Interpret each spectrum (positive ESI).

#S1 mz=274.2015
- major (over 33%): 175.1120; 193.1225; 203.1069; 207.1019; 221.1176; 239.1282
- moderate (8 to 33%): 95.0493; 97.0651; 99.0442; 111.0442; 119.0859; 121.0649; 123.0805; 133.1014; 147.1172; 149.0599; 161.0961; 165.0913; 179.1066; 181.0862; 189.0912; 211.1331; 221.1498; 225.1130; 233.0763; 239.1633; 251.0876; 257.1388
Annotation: Best ion formula, uncertain: C14H28NO4+. A better scan would help confirm this. Much of the strong signal is not assigned to this ion. RT 5.2 min.

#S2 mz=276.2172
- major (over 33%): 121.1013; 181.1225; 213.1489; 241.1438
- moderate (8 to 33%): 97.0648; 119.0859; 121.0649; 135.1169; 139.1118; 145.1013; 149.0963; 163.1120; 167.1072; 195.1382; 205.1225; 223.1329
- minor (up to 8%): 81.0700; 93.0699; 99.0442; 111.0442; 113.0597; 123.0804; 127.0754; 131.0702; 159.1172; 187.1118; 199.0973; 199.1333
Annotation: Best ion formula, uncertain: C14H30NO4+. Estimated probability 0.66. RT 5.6 min.
Assigned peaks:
213.1489: C12H21O3+ (C2H9NO lost)
199.1333: C11H19O3+ (C3H11NO lost)
195.1382: C12H19O2+ (C2H11NO2 lost)
181.1225: C11H17O2+ (C3H13NO2 lost)
163.1120: C11H15O+
159.1172: C12H15+
149.0963: C10H13O+
145.1013: C11H13+
139.1118: C9H15O+
135.1169: C10H15+
131.0702: C6H11O3+
127.0754: C7H11O2+
123.0804: C8H11O+
121.0649: C8H9O+
119.0859: C9H11+
113.0597: C6H9O2+
111.0442: C6H7O2+
99.0442: C5H7O2+
97.0648: C6H9O+
93.0699: C7H9+
81.0700: C6H9+

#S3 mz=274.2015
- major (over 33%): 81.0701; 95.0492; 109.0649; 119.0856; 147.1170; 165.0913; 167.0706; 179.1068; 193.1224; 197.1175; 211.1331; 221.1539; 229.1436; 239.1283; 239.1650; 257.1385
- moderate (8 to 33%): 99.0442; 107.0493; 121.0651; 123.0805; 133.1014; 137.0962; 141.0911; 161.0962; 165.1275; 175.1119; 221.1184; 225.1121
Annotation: Likely formula C14H24O4 ([M+NH4]+, ion C14H28NO4+). Estimated probability 0.88. RT 5.7 min.
Assigned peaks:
239.1650: C14H23O3+ (H2O + NH3 lost)
229.1436: C12H21O4+ (C2H7N lost)
221.1539: C14H21O2+ (2 H2O + NH3 lost)
211.1331: C12H19O3+ (C2H9NO lost)
197.1175: C11H17O3+ (C3H11NO lost)
193.1224: C12H17O2+ (C2H11NO2 lost)
179.1068: C11H15O2+ (C3H13NO2 lost)
175.1119: C12H15O+ (C2H13NO3 lost)
165.1275: C11H17O+
161.0962: C11H13O+
147.1170: C11H15+
141.0911: C8H13O2+
137.0962: C9H13O+
123.0805: C8H11O+
121.0651: C8H9O+
119.0856: C9H11+
109.0649: C7H9O+
107.0493: C7H7O+
99.0442: C5H7O2+
95.0492: C6H7O+
81.0701: C6H9+

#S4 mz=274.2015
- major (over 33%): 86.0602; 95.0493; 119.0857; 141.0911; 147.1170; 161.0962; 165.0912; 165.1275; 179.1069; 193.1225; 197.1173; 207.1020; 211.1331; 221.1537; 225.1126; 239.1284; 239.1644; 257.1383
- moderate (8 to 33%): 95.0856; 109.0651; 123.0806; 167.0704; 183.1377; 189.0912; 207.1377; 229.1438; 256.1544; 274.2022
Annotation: Best ion formula, uncertain: C14H28NO4+. Estimated probability 0.85. RT 5.8 min.
Assigned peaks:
274.2022: C14H28NO4+ (precursor)
239.1644: C14H23O3+ (H2O + NH3 lost)
229.1438: C12H21O4+ (C2H7N lost)
221.1537: C14H21O2+ (2 H2O + NH3 lost)
211.1331: C12H19O3+ (C2H9NO lost)
207.1377: C13H19O2+ (CH9NO2 lost)
197.1173: C11H17O3+ (C3H11NO lost)
193.1225: C12H17O2+ (C2H11NO2 lost)
183.1377: C11H19O2+ (C3H9NO2 lost)
179.1069: C11H15O2+ (C3H13NO2 lost)
165.1275: C11H17O+
161.0962: C11H13O+
147.1170: C11H15+
141.0911: C8H13O2+
123.0806: C8H11O+
119.0857: C9H11+
109.0651: C7H9O+
95.0856: C7H11+
95.0493: C6H7O+
86.0602: C4H8NO+

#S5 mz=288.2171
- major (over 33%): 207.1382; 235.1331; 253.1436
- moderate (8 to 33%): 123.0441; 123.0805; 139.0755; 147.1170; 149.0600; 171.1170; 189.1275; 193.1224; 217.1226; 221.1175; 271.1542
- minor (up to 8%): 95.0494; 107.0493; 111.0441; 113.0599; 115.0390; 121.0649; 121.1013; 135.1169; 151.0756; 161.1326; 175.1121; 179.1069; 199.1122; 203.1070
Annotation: Likely formula C15H26O4 ([M+NH4]+, ion C15H30NO4+). Much of the strong signal is not assigned to this ion. RT 5.9 min.

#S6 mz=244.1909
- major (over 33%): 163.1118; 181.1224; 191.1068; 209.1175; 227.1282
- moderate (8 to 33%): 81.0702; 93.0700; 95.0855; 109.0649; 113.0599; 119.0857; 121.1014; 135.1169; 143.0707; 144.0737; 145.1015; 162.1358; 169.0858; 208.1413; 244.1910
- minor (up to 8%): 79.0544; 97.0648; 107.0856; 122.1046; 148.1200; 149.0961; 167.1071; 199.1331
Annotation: The ion is C13H26NO3+. A better scan would help confirm this. Much of the strong signal is not assigned to this ion. RT 5.9 min.

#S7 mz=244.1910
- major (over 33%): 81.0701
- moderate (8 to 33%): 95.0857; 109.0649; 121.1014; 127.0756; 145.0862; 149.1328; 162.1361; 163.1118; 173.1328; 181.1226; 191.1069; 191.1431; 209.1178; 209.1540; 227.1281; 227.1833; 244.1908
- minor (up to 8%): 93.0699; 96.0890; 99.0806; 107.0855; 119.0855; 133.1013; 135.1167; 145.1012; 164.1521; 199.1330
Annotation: Likely formula C13H22O3 ([M+NH4]+, ion C13H26NO3+). Estimated probability 0.84. RT 6.0 min.
Assigned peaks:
244.1908: C13H26NO3+ (precursor)
209.1540: C13H21O2+ (H2O + NH3 lost)
199.1330: C11H19O3+ (C2H7N lost)
191.1431: C13H19O+ (2 H2O + NH3 lost)
181.1226: C11H17O2+ (C2H9NO lost)
173.1328: C13H17+ (H9NO3 lost)
163.1118: C11H15O+ (C2H11NO2 lost)
149.1328: C11H17+ (C2H9NO3 lost)
145.1012: C11H13+ (C2H13NO3 lost)
145.0862: C7H13O3+ (C6H13N lost)
135.1167: C10H15+
127.0756: C7H11O2+
119.0855: C9H11+
109.0649: C7H9O+
107.0855: C8H11+
99.0806: C6H11O+
95.0857: C7H11+
93.0699: C7H9+
81.0701: C6H9+

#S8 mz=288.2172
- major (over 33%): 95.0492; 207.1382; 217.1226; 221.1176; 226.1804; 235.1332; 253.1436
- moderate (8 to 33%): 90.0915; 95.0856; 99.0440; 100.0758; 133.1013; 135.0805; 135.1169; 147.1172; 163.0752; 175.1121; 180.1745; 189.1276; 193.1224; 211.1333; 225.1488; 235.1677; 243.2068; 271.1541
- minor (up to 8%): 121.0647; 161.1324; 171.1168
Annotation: Best ion formula, uncertain: C15H30NO4+. Much of the strong signal is not assigned to this ion. RT 6.0 min.

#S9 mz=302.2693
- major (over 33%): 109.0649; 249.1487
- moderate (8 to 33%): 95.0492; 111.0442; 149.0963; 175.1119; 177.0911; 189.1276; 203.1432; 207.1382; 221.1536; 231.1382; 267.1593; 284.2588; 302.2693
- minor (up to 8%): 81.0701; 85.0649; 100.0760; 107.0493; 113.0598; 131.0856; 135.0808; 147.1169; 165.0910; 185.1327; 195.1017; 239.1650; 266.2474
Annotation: The ion is C17H36NO3+. A better scan would help confirm this. Much of the strong signal is not assigned to this ion. RT 6.2 min.

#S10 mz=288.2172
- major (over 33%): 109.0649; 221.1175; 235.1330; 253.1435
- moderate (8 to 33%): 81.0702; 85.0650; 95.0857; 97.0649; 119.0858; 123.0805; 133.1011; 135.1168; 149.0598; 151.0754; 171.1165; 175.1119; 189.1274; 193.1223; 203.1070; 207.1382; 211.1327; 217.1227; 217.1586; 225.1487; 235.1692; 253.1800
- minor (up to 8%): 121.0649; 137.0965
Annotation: Likely formula C15H26O4 ([M+NH4]+, ion C15H30NO4+). Much of the strong signal is not assigned to this ion. RT 6.4 min.

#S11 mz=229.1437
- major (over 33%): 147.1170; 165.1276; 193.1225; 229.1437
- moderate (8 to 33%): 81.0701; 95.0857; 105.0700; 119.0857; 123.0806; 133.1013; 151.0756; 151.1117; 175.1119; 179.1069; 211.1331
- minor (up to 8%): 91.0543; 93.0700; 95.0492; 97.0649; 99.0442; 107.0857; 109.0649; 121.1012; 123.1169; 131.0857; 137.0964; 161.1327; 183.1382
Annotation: A weak lead: FA 12:2;O2, C12H20O4, [M+H]+. Estimated probability 0.53. RT 6.4 min.
Assigned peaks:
229.1437: C12H21O4+ (precursor)
211.1331: C12H19O3+ (H2O lost)
193.1225: C12H17O2+ (2 H2O lost)
183.1382: C11H19O2+ (CH2O2 lost)
179.1069: C11H15O2+ (CH6O2 lost)
175.1119: C12H15O+ (3 H2O lost)
165.1276: C11H17O+ (CH2O2 + H2O lost)
151.1117: C10H15O+ (C2H6O3 lost)
151.0756: C9H11O2+ (C3H10O2 lost)
147.1170: C11H15+ (CH6O4 lost)
131.0857: C10H11+ (C2H10O4 lost)
123.1169: C9H15+
123.0806: C8H11O+
119.0857: C9H11+
109.0649: C7H9O+
107.0857: C8H11+
105.0700: C8H9+
99.0442: C5H7O2+
97.0649: C6H9O+
95.0857: C7H11+
93.0700: C7H9+
91.0543: C7H7+
81.0701: C6H9+

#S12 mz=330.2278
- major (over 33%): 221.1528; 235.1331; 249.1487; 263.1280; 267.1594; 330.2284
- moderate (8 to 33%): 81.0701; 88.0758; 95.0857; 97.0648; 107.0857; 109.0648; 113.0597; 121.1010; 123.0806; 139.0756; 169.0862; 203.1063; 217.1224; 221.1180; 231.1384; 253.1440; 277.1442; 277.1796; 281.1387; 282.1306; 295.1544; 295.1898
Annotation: Likely formula C17H28O5 ([M+NH4]+, ion C17H32NO5+). Estimated probability 0.77. RT 6.4 min.
Assigned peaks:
330.2284: C17H32NO5+ (precursor)
295.1898: C17H27O4+ (H2O + NH3 lost)
277.1796: C17H25O3+ (2 H2O + NH3 lost)
267.1594: C15H23O4+ (C2H9NO lost)
253.1440: C14H21O4+ (C3H11NO lost)
249.1487: C15H21O3+ (C2H11NO2 lost)
235.1331: C14H19O3+ (C3H13NO2 lost)
231.1384: C15H19O2+ (C2H13NO3 lost)
221.1528: C14H21O2+
217.1224: C14H17O2+
169.0862: C9H13O3+
139.0756: C8H11O2+
123.0806: C8H11O+
113.0597: C6H9O2+
109.0648: C7H9O+
107.0857: C8H11+
97.0648: C6H9O+
95.0857: C7H11+
81.0701: C6H9+

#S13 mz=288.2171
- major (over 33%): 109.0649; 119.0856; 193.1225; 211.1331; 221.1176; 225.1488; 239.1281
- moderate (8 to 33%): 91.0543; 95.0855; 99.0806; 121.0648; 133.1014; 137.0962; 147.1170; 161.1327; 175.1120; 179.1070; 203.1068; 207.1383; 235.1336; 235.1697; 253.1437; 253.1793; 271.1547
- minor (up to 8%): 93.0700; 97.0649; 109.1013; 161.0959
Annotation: Likely formula C15H26O4 ([M+NH4]+, ion C15H30NO4+). Estimated probability 0.88. RT 6.6 min.
Assigned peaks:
253.1793: C15H25O3+ (H2O + NH3 lost)
235.1697: C15H23O2+ (2 H2O + NH3 lost)
225.1488: C13H21O3+ (C2H9NO lost)
211.1331: C12H19O3+ (C3H11NO lost)
207.1383: C13H19O2+ (C2H11NO2 lost)
193.1225: C12H17O2+ (C3H13NO2 lost)
175.1120: C12H15O+
161.1327: C12H17+
147.1170: C11H15+
137.0962: C9H13O+
121.0648: C8H9O+
119.0856: C9H11+
109.1013: C8H13+
109.0649: C7H9O+
99.0806: C6H11O+
97.0649: C6H9O+
95.0855: C7H11+
93.0700: C7H9+
91.0543: C7H7+

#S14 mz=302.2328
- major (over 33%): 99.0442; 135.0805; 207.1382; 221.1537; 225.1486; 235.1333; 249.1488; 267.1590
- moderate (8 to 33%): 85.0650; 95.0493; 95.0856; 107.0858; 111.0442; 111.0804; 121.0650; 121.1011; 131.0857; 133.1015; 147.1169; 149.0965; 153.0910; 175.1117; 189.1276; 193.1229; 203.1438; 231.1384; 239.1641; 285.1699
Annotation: Best ion formula, uncertain: C16H32NO4+. A better scan would help confirm this. Estimated probability 0.82. RT 6.6 min.
Assigned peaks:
239.1641: C14H23O3+ (C2H9NO lost)
225.1486: C13H21O3+ (C3H11NO lost)
221.1537: C14H21O2+ (C2H11NO2 lost)
207.1382: C13H19O2+ (C3H13NO2 lost)
203.1438: C14H19O+ (C2H13NO3 lost)
189.1276: C13H17O+
153.0910: C9H13O2+
149.0965: C10H13O+
147.1169: C11H15+
135.0805: C9H11O+
131.0857: C10H11+
121.0650: C8H9O+
111.0804: C7H11O+
111.0442: C6H7O2+
107.0858: C8H11+
99.0442: C5H7O2+
95.0856: C7H11+
95.0493: C6H7O+
85.0650: C5H9O+

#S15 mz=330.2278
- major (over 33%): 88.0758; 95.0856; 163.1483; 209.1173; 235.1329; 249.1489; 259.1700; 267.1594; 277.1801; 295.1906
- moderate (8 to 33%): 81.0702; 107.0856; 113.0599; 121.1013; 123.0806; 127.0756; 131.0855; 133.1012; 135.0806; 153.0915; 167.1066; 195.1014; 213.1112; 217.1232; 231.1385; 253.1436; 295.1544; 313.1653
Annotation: Best ion formula, uncertain: C17H32NO5+. Estimated probability 0.81. RT 6.7 min.
Assigned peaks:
295.1906: C17H27O4+ (H2O + NH3 lost)
277.1801: C17H25O3+ (2 H2O + NH3 lost)
267.1594: C15H23O4+ (C2H9NO lost)
259.1700: C17H23O2+ (H9NO3 lost)
253.1436: C14H21O4+ (C3H11NO lost)
249.1489: C15H21O3+ (C2H11NO2 lost)
235.1329: C14H19O3+ (C3H13NO2 lost)
231.1385: C15H19O2+ (C2H13NO3 lost)
217.1232: C14H17O2+
167.1066: C10H15O2+
163.1483: C12H19+
153.0915: C9H13O2+
135.0806: C9H11O+
131.0855: C10H11+
127.0756: C7H11O2+
123.0806: C8H11O+
113.0599: C6H9O2+
107.0856: C8H11+
95.0856: C7H11+
88.0758: C4H10NO+
81.0702: C6H9+

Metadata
Source given for the study: Ocean Environmental Samples
MS platform: Q Exactive
Method: Q Exactive LC-MS
Study: 220420 PlumesBlooms EnvMetabOrbi
MassIVE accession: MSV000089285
